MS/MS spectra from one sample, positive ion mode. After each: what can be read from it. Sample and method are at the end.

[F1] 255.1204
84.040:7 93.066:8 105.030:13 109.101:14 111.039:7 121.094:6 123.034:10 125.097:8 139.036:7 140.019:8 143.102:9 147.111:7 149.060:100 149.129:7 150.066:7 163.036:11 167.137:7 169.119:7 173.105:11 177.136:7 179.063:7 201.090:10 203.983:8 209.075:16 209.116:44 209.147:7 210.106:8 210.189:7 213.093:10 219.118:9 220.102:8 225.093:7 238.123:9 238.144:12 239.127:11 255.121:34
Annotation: Tentative composition C13H19O5+. This scan alone may not settle the call. (p = 0.78). Elutes at 3.4 min.

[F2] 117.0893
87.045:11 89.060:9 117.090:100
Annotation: Fragment formulas: 89.060 C4H9O2+, 87.045 C4H7O2+. Ion C6H13O2+, likely [M+H]+ of C6H12O2; structure open. (p = 0.86). Elutes at 3.4 min.
Possible structures for C6H12O2 [M+H]+ (probability): 0.23 Methyl pentanoate, CCCCC(=O)OC; 0.06 Methyl (R)-2-methylbutanoate, CCC(C)C(=O)OC; 0.05 2,2-dimethylbutyric acid, CCC(C)(C)C(=O)O; 0.04 2-Methylvaleric Acid, CCCC(C)C(=O)O; 0.04 CCC(C)CC(=O)O; 0.58 something else

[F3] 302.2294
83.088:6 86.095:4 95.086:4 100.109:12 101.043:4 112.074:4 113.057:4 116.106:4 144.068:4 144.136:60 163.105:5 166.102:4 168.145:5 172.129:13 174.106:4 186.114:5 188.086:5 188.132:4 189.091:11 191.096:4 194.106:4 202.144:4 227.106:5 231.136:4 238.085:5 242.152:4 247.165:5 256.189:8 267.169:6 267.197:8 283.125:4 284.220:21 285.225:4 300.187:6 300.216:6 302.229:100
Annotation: Tentative composition C16H32NO4+. This scan alone may not settle the call. Elutes at 3.4 min.

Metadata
Organism or sample type: Homo sapiens
MS platform: maXis
Preparation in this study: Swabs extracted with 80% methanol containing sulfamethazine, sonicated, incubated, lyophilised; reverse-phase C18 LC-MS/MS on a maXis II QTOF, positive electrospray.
This injection: method: reverse phase C18, positive ESI, maXis II; material: skin swab; extract: 80% methanol; clinical group: deceased; treatment: decomposition of donor body outdoors
Title: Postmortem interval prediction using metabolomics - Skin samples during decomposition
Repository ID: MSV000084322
